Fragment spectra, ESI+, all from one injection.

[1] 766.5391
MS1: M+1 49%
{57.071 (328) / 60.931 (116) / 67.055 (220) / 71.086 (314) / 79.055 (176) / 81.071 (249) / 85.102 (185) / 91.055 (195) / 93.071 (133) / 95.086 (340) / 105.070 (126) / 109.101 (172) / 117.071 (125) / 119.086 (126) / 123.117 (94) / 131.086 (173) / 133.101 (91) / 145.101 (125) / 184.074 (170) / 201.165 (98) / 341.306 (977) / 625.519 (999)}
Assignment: Ion formula C43H77NO8P+; adduct and structure open. Class: Glycerophospholipids. Confidence 1.00. It comes off at 10.4 min.
Peaks:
  57.071 C4H9+
  67.055 C5H7+
  71.086 C5H11+
  79.055 C6H7+
  81.071 C6H9+
  85.102 C6H13+
  91.055 C7H7+
  93.071 C7H9+
  95.086 C7H11+
  105.070 C8H9+
  109.101 C8H13+
  117.071 C9H9+
  119.086 C9H11+
  123.117 C9H15+
  131.086 C10H11+
  133.101 C10H13+
  145.101 C11H13+
  184.074 C5H15NO4P+
  201.165 C15H21+
  341.306 C21H41O3+

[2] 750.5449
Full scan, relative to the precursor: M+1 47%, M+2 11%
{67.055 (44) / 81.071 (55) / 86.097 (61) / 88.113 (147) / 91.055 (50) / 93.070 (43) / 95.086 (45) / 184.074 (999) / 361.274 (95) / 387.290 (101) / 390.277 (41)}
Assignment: Ion formula probably C43H77NO7P+. Class: Glycerophospholipids. Confidence 0.87. It comes off at 10.6 min.
Peaks:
  67.055 C5H7+
  81.071 C6H9+
  86.097 C5H12N+
  88.113 C5H14N+
  91.055 C7H7+
  93.070 C7H9+
  95.086 C7H11+
  184.074 C5H15NO4P+
  361.274 C23H37O3+
  387.290 C25H39O3+
  390.277 C20H41NO4P+

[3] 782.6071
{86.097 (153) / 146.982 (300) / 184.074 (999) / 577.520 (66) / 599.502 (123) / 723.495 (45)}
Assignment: Ion formula probably C45H85NO7P+. The spectrum may be mixed. It comes off at 10.7 min.
Peaks:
  86.097 C5H12N+
  184.074 C5H15NO4P+
  577.520 C37H69O4+

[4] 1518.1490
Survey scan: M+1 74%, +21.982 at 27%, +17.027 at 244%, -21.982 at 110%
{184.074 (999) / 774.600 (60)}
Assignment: Likely the lipid PC 33:0 (C41H82NO8P, [2M+Na]+). Another ion of the same compound would help confirm this. Confidence 0.81. It comes off at 10.9 min.

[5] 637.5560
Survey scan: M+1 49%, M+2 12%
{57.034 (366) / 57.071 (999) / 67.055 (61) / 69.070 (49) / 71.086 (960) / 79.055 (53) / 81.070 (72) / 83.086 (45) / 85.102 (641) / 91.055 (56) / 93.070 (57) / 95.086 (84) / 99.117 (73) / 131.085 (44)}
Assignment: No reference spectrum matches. Formula candidates: C43H73O3+, score 0.90. The first would be C43H72O3 as [M+H]+. Assuming C43H73O3+: peaks explained: 131.085 C10H11+, 99.117 C7H15+, 95.086 C7H11+, 93.070 C7H9+, 91.055 C7H7+, 85.102 C6H13+, 83.086 C6H11+, 81.070 C6H9+, 79.055 C6H7+, 71.086 C5H11+, 69.070 C5H9+, 67.055 C5H7+, 57.071 C4H9+, 57.034 C3H5O+. It comes off at 11.2 min.

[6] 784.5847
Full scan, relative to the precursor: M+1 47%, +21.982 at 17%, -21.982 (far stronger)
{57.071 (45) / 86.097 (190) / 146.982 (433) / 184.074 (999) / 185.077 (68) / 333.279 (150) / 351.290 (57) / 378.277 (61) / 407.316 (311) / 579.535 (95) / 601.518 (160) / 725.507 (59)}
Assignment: Ion formula C42H84NNaO8P+; adduct and structure open. Class: Glycerophospholipids. This scan alone may not settle the call. Confidence 0.93. It comes off at 11.4 min.
Peaks:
  57.071 C4H9+
  86.097 C5H12N+
  146.982 C2H5NaO4P+
  601.518 C37H70NaO4+

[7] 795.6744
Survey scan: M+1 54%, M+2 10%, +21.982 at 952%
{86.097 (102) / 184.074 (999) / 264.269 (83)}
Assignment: Tentatively the lipid SM 42:2;O2 (C47H93N2O6P, [M+H-H2O]+). Another ion of the same compound would help confirm this. Confidence 0.57. It comes off at 12.1 min.
Peaks:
  86.097 C5H12N+
  184.074 C5H15NO4P+
  264.269 C18H34N+

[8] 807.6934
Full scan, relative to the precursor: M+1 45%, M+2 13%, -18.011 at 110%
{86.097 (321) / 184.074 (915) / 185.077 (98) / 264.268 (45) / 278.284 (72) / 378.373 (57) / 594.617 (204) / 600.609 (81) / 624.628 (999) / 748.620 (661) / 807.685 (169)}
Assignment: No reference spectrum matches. No formula scored well. Neutral losses: C3H9N to 748.620. Low-mass fragments fit 86.097 C5H12N+. It comes off at 12.5 min.

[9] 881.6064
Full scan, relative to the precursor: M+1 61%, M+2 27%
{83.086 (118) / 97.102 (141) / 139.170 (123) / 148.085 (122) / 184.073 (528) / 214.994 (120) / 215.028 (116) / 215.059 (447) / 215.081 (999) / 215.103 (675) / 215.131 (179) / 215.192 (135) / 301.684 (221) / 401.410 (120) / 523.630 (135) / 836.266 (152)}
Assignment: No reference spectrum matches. No formula scored well. Low-mass fragments fit 97.102 C7H13+, 83.086 C6H11+. It comes off at 12.5 min.

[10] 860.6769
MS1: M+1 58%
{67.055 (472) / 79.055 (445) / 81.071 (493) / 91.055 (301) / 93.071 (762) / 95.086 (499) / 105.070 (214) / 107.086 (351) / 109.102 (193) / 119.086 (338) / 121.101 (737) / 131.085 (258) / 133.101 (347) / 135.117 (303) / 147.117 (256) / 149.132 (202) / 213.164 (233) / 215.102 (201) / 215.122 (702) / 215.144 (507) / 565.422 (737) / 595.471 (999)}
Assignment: Ion formula C55H90NO6+; adduct and structure open. Class: Glycerolipids. Confidence 1.00. It comes off at 12.6 min.
Peaks:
  67.055 C5H7+
  79.055 C6H7+
  81.071 C6H9+
  91.055 C7H7+
  93.071 C7H9+
  95.086 C7H11+
  105.070 C8H9+
  107.086 C8H11+
  109.102 C8H13+
  119.086 C9H11+
  121.101 C9H13+
  131.085 C10H11+
  133.101 C10H13+
  135.117 C10H15+
  147.117 C11H15+
  149.132 C11H17+
  213.164 C16H21+
  215.144 C15H19O+

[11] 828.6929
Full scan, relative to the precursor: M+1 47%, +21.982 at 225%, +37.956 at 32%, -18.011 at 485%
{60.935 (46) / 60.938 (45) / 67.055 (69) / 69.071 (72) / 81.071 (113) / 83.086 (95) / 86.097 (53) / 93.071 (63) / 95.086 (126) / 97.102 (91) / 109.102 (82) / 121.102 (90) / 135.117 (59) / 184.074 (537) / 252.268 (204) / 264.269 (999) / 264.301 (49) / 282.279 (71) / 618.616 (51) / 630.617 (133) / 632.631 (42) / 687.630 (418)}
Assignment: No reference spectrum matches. No formula scored well. Low-mass fragments fit 135.117 C10H15+, 121.102 C9H13+, 109.102 C8H13+, 97.102 C7H13+, 95.086 C7H11+, 93.071 C7H9+, 86.097 C5H12N+, 83.086 C6H11+, 81.071 C6H9+, 69.071 C5H9+, 67.055 C5H7+. It comes off at 12.7 min.

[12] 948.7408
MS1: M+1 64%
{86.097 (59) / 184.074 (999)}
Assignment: Likely the lipid PC 48:5 (C56H102NO8P, [M+H]+). Confidence 0.86. It comes off at 12.8 min.
Peaks:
  86.097 C5H12N+
  184.074 C5H15NO4P+

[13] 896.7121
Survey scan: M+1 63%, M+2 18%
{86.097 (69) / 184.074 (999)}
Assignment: Likely the lipid PC 44:3 (C52H98NO8P, [M+H]+). Confidence 0.87. It comes off at 12.8 min.
Peaks:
  86.097 C5H12N+
  184.074 C5H15NO4P+

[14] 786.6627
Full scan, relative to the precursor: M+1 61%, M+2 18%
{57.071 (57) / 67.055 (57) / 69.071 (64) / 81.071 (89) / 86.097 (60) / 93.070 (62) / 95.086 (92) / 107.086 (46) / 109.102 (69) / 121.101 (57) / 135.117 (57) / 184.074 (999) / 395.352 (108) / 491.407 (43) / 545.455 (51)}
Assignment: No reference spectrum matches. No formula scored well. Low-mass fragments fit 135.117 C10H15+, 121.101 C9H13+, 109.102 C8H13+, 95.086 C7H11+, 93.070 C7H9+, 86.097 C5H12N+, 81.071 C6H9+, 69.071 C5H9+, 67.055 C5H7+, 57.071 C4H9+. It comes off at 13.0 min.

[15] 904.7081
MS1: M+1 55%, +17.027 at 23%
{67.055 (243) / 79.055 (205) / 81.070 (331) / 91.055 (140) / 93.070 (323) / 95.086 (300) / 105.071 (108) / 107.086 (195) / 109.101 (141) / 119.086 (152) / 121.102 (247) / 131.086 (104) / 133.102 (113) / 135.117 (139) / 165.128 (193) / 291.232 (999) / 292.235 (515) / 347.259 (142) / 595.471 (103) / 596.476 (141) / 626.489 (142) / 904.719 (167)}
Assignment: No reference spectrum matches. No formula scored well. Low-mass fragments fit 135.117 C10H15+, 133.102 C10H13+, 131.086 C10H11+, 121.102 C9H13+, 119.086 C9H11+, 109.101 C8H13+, 107.086 C8H11+, 105.071 C8H9+, 95.086 C7H11+, 93.070 C7H9+, 91.055 C7H7+, 81.070 C6H9+, 79.055 C6H7+, 67.055 C5H7+. It comes off at 13.3 min.

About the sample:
Organism: Danio rerio
Instrument: Thermo Q Exactive HF-X Orbitrap
Time: 4 weeks
Material: muscle
Genotype: wild type
Method: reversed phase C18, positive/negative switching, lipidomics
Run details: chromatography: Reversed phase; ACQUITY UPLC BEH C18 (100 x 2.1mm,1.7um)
Dataset: Lipidomics of Tango2 Deficient and Wildtype Zebrafish Muscle Tissue
